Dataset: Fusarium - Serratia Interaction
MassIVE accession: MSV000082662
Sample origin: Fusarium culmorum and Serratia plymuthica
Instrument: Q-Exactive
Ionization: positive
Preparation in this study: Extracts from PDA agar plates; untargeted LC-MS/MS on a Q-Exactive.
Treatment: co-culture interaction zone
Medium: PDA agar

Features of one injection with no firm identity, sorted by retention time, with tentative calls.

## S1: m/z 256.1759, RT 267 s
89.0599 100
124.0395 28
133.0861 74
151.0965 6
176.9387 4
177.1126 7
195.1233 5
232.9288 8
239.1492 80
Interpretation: [M+NH4]+ of C10H22O6, probably pentaethylene glycol, OCCOCCOCCOCCOCCO. Class: Organooxygen compounds.
Ranked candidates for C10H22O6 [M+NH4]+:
- pentaethylene glycol, OCCOCCOCCOCCOCCO, p=90%
- other, p=10%
Peak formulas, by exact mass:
- 239.1492 C10H23O6+
- 195.1233 C8H19O5+
- 177.1126 C8H17O4+
- 151.0965 C6H15O4+
- 133.0861 C6H13O3+
- 89.0599 C4H9O2+

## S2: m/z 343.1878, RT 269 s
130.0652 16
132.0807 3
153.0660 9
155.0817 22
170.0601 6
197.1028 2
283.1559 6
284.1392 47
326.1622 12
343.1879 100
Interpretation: Tentatively NC(N)=NCCCC1NC(=O)C(Cc2c[nH]c3ccccc23)NC1=O or a related isomer (C17H22N6O2, [M+H]+). Class: Indoles and derivatives.
Ranked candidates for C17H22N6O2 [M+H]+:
- NC(N)=NCCCC1NC(=O)C(Cc2c[nH]c3ccccc23)NC1=O, p=56%
- other, p=44%
Peak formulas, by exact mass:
- 343.1879 C17H23N6O2+ precursor
- 326.1622 C17H20N5O2+
- 284.1392 C16H18N3O2+
- 283.1559 C16H19N4O+
- 197.1028 C8H13N4O2+
- 170.0601 C11H8NO+
- 155.0817 C7H11N2O2+
- 153.0660 C7H9N2O2+
- 132.0807 C9H10N+
- 130.0652 C9H8N+

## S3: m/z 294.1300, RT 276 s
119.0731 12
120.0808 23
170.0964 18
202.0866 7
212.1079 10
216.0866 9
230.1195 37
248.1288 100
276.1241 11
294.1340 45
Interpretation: Small ions: 170.0964 C12H12N+, 120.0808 C8H10N+.

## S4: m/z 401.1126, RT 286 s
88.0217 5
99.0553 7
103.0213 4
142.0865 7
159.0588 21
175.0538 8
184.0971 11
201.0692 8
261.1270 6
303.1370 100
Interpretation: Best ion formula, uncertain: C13H26N2O8PS+. This scan alone may not settle the call.
Ranked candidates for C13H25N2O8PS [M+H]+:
- S-acetylphosphopantotheine, CC(=O)SCCNC(=O)CCNC(=O)C(O)C(C)(C)COP(=O)(O)O, p=36%
- other, p=64%
Peak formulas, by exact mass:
- 303.1370 C13H23N2O4S+
- 261.1270 C11H21N2O3S+
- 201.0692 C8H13N2O2S+
- 184.0971 C9H14NO3+
- 175.0538 C6H11N2O2S+
- 159.0588 C6H11N2OS+
- 142.0865 C7H12NO2+
- 103.0213 C4H7OS+
- 99.0553 C4H7N2O+
- 88.0217 C3H6NS+

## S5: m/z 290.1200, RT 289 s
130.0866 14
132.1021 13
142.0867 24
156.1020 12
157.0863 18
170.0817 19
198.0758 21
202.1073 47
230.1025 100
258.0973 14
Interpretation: Small ions: 130.0866 C6H12NO2+. Tentative formulas, best first: C10H21NNaO7+ (84% of fragment height).

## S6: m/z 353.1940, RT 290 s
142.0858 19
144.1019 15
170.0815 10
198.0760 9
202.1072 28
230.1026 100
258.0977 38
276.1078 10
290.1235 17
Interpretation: Unknown.

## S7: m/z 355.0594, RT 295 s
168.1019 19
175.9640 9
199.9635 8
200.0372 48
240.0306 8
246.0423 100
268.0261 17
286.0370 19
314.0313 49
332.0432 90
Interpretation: Unknown.

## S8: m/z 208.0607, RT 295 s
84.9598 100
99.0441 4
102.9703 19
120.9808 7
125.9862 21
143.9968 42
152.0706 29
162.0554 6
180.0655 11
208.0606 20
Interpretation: Likely calcium adduct ion: CaC4H14N3O4+.

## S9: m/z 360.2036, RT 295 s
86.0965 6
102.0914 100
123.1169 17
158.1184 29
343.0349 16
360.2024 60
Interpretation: Likely formula C17H29NO7 ([M+H]+, ion C17H30NO7+). This scan alone may not settle the call.
Ranked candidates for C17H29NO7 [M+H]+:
- CC1(C)CC(OC(=O)CC(CC(=O)O)C(=O)O)CC(C)(C)N1CCO (in silico), p=10%
- other, p=90%
Peak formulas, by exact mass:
- 360.2024 C17H30NO7+ precursor
- 158.1184 C8H16NO2+
- 123.1169 C9H15+
- 102.0914 C5H12NO+
- 86.0965 C5H12N+

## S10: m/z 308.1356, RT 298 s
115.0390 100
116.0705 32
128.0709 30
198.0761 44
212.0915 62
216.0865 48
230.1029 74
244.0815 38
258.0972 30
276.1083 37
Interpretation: Best ion formula, uncertain: C12H22NO8+.
Peak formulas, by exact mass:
- 276.1083 C11H18NO7+
- 258.0972 C11H16NO6+
- 244.0815 C10H14NO6+
- 230.1029 C10H16NO5+
- 216.0865 C9H14NO5+
- 212.0915 C10H14NO4+
- 198.0761 C9H12NO4+
- 128.0709 C6H10NO2+
- 116.0705 C5H10NO2+
- 115.0390 C5H7O3+

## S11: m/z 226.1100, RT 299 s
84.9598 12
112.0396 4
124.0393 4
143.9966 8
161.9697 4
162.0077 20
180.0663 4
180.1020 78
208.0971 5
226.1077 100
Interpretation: Likely formula C11H15NO4 ([M+H]+, ion C11H16NO4+). Class: Carboxylic acids and derivatives.
Peak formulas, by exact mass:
- 226.1077 C11H16NO4+ precursor
- 208.0971 C11H14NO3+
- 180.1020 C10H14NO2+
- 180.0663 C9H10NO3+
- 124.0393 C6H6NO2+
- 112.0396 C5H6NO2+

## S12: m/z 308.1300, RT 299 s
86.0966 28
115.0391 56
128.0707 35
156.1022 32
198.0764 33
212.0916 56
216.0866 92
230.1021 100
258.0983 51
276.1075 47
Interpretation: Small ions: 115.0391 C5H7O3+, 86.0966 C5H12N+.

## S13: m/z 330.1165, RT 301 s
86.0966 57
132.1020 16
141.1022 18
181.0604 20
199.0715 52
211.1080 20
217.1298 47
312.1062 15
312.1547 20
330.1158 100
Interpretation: Best ion formula, uncertain: C12H21NNaO8+.

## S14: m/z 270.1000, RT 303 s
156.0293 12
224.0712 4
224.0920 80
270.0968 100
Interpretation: Best ion formula, uncertain: C12H16NO6+.
Peak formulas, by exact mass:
- 270.0968 C12H16NO6+ precursor
- 224.0920 C11H14NO4+
- 156.0293 C6H6NO4+

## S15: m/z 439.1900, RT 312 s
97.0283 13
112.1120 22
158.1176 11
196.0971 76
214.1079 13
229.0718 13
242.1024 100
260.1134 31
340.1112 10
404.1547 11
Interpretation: Losses from the precursor: H2O + NH3 to 404.1547. Small ions: 112.1120 C7H14N+. Tentative formulas, best first: C21H31N2O6S+ (97% of fragment height).

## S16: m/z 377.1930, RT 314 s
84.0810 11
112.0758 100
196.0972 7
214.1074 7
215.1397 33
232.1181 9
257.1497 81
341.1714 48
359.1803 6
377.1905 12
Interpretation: Likely formula C16H28N2O8 ([M+H]+, ion C16H29N2O8+).
Peak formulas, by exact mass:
- 377.1905 C16H29N2O8+ precursor
- 359.1803 C16H27N2O7+
- 341.1714 C16H25N2O6+
- 257.1497 C12H21N2O4+
- 232.1181 C10H18NO5+
- 215.1397 C10H19N2O3+
- 214.1074 C10H16NO4+
- 196.0972 C10H14NO3+
- 112.0758 C6H10NO+
- 84.0810 C5H10N+

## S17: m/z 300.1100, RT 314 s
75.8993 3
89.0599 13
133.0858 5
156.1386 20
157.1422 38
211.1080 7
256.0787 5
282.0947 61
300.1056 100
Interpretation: Small ions: 156.1386 C9H18NO+, 89.0599 C4H9O2+.

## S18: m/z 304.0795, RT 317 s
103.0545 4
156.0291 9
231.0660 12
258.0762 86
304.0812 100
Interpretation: Best ion formula, uncertain: C15H14NO6+.
Peak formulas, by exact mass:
- 304.0812 C15H14NO6+ precursor
- 258.0762 C14H12NO4+
- 231.0660 C13H11O4+
- 156.0291 C6H6NO4+
- 103.0545 C8H7+

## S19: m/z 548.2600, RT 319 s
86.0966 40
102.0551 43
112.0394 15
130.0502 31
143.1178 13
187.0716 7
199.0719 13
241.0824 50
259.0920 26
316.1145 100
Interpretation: Small ions: 130.0502 C5H8NO3+, 112.0394 C5H6NO2+, 102.0551 C4H8NO2+, 86.0966 C5H12N+.

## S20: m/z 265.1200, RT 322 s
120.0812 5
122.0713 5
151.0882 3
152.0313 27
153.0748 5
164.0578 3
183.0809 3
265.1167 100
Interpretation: Small ions: 122.0713 C6H8N3+, 120.0812 C8H10N+.

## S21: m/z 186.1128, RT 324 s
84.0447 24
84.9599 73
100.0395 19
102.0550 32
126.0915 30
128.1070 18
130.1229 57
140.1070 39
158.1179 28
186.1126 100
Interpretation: Likely formula C9H15NO3 ([M+H]+, ion C9H16NO3+).
Peak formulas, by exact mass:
- 186.1126 C9H16NO3+ precursor
- 158.1179 C8H16NO2+
- 140.1070 C8H14NO+
- 130.1229 C7H16NO+
- 128.1070 C7H14NO+
- 126.0915 C7H12NO+
- 102.0550 C4H8NO2+
- 100.0395 C4H6NO2+
- 84.0447 C4H6NO+

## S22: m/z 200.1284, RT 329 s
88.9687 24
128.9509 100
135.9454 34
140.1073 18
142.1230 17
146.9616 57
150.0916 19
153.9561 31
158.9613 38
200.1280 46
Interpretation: The ion is C10H18NO3+. Possibly formed in the source. Some main peaks are unassigned, so the spectrum may be mixed.

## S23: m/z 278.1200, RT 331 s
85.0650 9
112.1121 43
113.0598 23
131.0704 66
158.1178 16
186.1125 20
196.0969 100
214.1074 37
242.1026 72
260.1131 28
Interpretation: Small ions: 112.1121 C7H14N+.

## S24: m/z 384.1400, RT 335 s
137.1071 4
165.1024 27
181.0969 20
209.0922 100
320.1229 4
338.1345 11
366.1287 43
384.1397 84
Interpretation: Losses from the precursor: H2O to 366.1287, CH2O2 to 338.1345. Tentative formulas, best first: C16H22N3O8+ (91% of fragment height). If right, neutral C16H21N3O8, [M+H]+. Under C16H22N3O8+: assigned ions: 366.1287 C16H20N3O7+, 338.1345 C15H20N3O6+, 320.1229 C15H18N3O5+, 209.0922 C10H13N2O3+, 181.0969 C9H13N2O2+, 165.1024 C9H13N2O+, 137.1071 C8H13N2+.

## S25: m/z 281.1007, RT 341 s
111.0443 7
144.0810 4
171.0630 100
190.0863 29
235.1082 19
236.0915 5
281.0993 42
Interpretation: Likely formula C12H18O6 ([M+Na]+, ion C12H18NaO6+). Another ion of the same compound would help confirm this.
Peak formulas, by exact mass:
- 281.0993 C12H18NaO6+ precursor
- 171.0630 C6H12NaO4+
- 111.0443 C6H7O2+

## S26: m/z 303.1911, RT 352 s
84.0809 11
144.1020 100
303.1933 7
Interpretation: Likely formula C14H26N2O5 ([M+H]+, ion C14H27N2O5+). Class: Carboxylic acids and derivatives.
Peak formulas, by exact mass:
- 303.1933 C14H27N2O5+ precursor
- 144.1020 C7H14NO2+
- 84.0809 C5H10N+

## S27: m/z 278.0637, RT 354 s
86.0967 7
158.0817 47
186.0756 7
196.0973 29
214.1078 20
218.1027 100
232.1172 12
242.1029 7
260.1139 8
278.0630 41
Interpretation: The ion is C11H13NNaO6+. Another ion of the same compound would help confirm this. Some main peaks are unassigned, so the spectrum may be mixed.

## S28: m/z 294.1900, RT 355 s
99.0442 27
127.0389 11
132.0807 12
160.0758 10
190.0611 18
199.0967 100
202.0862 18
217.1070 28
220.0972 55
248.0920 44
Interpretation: Small ions: 132.0807 C9H10N+.

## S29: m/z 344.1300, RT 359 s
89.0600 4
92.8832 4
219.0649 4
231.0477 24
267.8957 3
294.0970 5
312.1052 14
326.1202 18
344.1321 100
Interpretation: Best ion formula, uncertain: C13H23NNaO8+.
Peak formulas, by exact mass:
- 344.1321 C13H23NNaO8+ precursor
- 326.1202 C13H21NNaO7+
- 312.1052 C12H19NNaO7+
- 231.0477 C7H12NaO7+
- 219.0649 C12H11O4+
- 89.0600 C4H9O2+

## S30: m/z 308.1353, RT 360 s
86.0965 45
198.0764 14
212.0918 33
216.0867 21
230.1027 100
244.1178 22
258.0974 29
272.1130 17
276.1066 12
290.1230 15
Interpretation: Best ion formula, uncertain: C12H22NO8+.
Peak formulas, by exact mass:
- 290.1230 C12H20NO7+
- 276.1066 C11H18NO7+
- 272.1130 C12H18NO6+
- 258.0974 C11H16NO6+
- 244.1178 C11H18NO5+
- 230.1027 C10H16NO5+
- 216.0867 C9H14NO5+
- 212.0918 C10H14NO4+
- 198.0764 C9H12NO4+
- 86.0965 C5H12N+
